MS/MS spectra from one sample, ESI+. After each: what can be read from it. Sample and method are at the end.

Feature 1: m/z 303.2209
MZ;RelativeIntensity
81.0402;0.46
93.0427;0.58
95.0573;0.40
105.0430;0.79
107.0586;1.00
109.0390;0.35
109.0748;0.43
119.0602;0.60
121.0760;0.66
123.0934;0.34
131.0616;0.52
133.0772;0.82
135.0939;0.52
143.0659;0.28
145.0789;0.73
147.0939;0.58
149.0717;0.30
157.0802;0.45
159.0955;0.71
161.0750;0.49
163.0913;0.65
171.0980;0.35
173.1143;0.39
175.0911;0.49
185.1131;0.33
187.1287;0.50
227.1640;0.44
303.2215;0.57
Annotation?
Unassigned. Eluted at 2.0 min.

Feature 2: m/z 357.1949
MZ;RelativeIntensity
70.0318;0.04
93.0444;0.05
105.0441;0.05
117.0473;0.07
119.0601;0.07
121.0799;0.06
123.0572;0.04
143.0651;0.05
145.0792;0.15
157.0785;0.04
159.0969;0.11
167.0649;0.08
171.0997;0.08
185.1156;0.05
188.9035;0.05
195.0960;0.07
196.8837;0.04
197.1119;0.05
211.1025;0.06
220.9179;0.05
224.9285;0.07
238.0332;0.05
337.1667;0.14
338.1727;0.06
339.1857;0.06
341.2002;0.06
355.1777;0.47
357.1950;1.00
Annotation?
Fragments with one fitting formula: 119.0601 C7H7N2+, 93.0444 C5H5N2+. Eluted at 2.9 min.

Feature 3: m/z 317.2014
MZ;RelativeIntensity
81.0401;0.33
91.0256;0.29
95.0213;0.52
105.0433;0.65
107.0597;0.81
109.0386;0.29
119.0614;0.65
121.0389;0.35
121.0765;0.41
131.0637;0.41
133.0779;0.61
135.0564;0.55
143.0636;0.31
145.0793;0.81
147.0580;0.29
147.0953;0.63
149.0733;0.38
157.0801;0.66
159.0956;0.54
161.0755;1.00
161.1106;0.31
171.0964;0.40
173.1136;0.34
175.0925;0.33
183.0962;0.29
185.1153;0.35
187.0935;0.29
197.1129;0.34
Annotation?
Fragments with one fitting formula: 121.0765 C7H9N2+. Eluted at 2.9 min.

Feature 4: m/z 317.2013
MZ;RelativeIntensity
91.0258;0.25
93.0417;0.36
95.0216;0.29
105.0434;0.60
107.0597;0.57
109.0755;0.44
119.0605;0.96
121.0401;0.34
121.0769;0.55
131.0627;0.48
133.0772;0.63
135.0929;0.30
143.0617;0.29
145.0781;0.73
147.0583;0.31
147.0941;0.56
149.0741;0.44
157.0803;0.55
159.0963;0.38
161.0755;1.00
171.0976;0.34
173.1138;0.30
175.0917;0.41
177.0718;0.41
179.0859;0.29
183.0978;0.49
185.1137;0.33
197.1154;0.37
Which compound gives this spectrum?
Fragments with one fitting formula: 119.0605 C7H7N2+, 109.0755 C6H9N2+. Eluted at 2.4 min.

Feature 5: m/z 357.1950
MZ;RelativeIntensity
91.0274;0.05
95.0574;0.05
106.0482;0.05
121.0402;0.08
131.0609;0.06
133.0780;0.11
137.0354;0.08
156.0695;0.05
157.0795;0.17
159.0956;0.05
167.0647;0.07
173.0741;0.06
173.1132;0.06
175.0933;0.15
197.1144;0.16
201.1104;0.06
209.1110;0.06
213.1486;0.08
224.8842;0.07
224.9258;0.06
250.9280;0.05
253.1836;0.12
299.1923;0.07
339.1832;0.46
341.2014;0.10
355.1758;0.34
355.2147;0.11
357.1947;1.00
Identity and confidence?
Mass differences fit H2O to 339.1832. Fragments with one fitting formula: 131.0609 C8H7N2+. Eluted at 3.0 min.

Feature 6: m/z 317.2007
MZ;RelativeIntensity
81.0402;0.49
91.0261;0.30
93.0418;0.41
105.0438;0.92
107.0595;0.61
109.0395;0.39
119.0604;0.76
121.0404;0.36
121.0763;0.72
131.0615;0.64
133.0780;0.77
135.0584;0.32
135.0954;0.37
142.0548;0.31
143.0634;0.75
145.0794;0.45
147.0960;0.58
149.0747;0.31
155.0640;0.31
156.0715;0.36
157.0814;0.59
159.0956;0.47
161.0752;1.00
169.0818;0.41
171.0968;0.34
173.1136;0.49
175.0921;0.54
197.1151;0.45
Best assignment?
Fragments with one fitting formula: 121.0763 C7H9N2+, 119.0604 C7H7N2+, 109.0395 C5H5N2O+. Eluted at 3.0 min.

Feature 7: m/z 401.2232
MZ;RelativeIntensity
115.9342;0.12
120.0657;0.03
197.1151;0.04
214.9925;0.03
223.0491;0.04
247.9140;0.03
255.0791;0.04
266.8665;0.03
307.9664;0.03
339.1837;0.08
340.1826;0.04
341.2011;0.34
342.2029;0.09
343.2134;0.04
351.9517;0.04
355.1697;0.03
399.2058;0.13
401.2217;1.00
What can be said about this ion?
Mass differences fit C2H4O2 to 341.2011. Fragments with one fitting formula: 120.0657 C4H10NO3+. Eluted at 2.0 min.

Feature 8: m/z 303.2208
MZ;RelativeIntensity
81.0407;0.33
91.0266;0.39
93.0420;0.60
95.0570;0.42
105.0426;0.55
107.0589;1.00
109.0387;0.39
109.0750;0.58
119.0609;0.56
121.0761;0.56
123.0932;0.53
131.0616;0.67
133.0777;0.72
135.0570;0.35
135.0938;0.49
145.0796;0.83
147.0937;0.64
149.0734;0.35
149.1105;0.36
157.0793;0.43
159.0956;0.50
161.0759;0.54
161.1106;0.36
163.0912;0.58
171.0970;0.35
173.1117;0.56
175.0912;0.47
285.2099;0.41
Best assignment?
Mass differences fit H2O to 285.2099. Eluted at 1.9 min.

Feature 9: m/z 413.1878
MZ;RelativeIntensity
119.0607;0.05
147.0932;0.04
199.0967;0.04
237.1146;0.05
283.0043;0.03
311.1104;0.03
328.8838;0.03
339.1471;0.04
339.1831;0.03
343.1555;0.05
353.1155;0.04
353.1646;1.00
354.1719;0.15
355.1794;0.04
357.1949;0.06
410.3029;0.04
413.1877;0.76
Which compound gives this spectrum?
Ranked ion formulas (unconfirmed): C26H25N2O3+ (score 0.12, explains 63%). Eluted at 3.1 min.

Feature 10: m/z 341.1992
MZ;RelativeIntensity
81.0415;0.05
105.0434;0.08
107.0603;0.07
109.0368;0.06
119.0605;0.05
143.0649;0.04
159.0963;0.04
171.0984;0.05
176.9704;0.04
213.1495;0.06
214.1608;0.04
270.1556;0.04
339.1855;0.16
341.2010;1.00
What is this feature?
Fragments with one fitting formula: 119.0605 C7H7N2+, 107.0603 C6H7N2+. Eluted at 2.6 min.

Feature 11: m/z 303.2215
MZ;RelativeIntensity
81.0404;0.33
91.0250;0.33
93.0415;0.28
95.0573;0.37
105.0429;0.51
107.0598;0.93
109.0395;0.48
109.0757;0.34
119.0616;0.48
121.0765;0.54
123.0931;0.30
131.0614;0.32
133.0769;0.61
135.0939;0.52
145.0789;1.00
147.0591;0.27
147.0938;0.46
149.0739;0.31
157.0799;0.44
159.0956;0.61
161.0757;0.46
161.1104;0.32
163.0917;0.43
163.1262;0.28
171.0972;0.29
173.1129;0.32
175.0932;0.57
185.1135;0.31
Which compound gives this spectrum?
Unassigned. Eluted at 2.6 min.

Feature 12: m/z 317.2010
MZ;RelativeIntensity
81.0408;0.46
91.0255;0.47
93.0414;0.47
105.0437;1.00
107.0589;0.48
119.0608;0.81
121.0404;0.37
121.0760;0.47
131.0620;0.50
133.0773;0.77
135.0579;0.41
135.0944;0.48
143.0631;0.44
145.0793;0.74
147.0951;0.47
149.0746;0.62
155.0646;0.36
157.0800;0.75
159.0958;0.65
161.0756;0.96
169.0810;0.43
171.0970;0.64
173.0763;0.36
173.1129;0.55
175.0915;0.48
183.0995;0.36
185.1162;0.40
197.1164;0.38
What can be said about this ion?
Fragments with one fitting formula: 121.0760 C7H9N2+, 119.0608 C7H7N2+. Eluted at 3.0 min.

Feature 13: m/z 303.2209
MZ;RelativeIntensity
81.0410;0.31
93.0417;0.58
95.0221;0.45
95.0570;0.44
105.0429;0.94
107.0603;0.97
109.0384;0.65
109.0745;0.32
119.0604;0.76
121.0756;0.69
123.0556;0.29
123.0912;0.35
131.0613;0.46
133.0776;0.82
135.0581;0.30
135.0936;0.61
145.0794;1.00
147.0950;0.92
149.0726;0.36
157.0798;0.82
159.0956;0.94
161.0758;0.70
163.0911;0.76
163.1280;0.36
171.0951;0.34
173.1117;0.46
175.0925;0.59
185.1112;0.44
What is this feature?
No annotation. Eluted at 2.5 min.

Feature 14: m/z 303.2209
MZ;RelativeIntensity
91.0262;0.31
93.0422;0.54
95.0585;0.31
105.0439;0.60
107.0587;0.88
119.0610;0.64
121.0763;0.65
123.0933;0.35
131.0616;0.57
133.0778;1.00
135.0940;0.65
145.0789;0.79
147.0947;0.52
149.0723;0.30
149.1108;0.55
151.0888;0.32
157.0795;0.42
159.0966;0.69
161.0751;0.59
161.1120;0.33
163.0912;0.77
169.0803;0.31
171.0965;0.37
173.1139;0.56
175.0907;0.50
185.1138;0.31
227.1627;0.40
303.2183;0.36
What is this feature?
Not annotated. Eluted at 2.6 min.

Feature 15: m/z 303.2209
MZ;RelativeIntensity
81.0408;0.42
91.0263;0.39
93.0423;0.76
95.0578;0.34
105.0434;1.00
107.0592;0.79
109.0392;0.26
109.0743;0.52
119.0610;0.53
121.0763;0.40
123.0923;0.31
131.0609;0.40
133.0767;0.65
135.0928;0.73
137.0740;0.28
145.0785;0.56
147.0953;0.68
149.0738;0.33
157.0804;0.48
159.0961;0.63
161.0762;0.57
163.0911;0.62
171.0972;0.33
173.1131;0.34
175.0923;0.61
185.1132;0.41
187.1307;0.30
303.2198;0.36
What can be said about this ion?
No annotation. Eluted at 1.9 min.

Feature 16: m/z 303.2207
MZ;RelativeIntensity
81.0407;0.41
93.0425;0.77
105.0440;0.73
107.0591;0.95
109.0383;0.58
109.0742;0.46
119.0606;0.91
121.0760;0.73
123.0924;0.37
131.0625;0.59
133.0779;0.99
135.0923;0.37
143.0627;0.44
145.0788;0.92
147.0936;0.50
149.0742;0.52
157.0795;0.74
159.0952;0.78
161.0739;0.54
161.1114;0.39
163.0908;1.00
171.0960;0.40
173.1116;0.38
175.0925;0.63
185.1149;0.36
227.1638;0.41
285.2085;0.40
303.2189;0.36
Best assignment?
Mass differences fit H2O to 285.2085. Eluted at 2.6 min.

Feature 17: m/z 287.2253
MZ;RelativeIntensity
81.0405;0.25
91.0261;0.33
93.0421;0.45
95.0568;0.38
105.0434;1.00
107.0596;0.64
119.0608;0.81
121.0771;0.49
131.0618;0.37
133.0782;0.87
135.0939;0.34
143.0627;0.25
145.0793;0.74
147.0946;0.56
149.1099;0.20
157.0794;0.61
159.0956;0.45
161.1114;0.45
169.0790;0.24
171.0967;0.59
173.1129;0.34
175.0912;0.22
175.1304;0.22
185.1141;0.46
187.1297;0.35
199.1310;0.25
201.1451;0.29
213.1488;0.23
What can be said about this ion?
Fragments with one fitting formula: 119.0608 C7H7N2+. Eluted at 3.2 min.

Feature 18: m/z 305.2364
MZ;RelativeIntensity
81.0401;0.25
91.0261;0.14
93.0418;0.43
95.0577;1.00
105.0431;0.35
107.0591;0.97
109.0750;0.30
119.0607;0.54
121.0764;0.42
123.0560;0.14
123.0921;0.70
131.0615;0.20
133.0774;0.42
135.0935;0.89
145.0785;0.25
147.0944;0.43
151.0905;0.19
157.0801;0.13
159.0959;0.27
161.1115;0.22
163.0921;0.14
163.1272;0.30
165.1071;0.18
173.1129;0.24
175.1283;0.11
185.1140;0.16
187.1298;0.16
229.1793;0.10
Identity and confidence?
Unassigned. Eluted at 3.2 min.

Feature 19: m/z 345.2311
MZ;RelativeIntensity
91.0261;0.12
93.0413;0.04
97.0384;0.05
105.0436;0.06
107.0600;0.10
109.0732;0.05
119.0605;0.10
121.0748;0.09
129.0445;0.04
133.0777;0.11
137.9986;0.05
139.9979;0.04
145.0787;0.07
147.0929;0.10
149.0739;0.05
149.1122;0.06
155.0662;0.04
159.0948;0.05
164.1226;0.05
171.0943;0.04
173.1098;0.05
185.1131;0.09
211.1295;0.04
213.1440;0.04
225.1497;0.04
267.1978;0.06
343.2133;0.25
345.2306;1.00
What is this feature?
Fragments with one fitting formula: 129.0445 C8H5N2+, 119.0605 C7H7N2+, 107.0600 C6H7N2+. Eluted at 3.2 min.

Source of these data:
Organism: Sarcophyton glaucum
MS platform: maXis
Latitude and longitude as deposited: 7.21 N, 134.38 E
Method: C18 reverse phase, ESI positive, maXis
Setting: Neco Channel
Extract: dichloromethane-methanol (1:1)
Strain: S. glaucum clade F
Material: soft coral crude extract
Study: Sarcophyton coral samples from Palau
Keywords: Sarcophyton, cembrane, cembranoid, terpene, diterpene, Palau
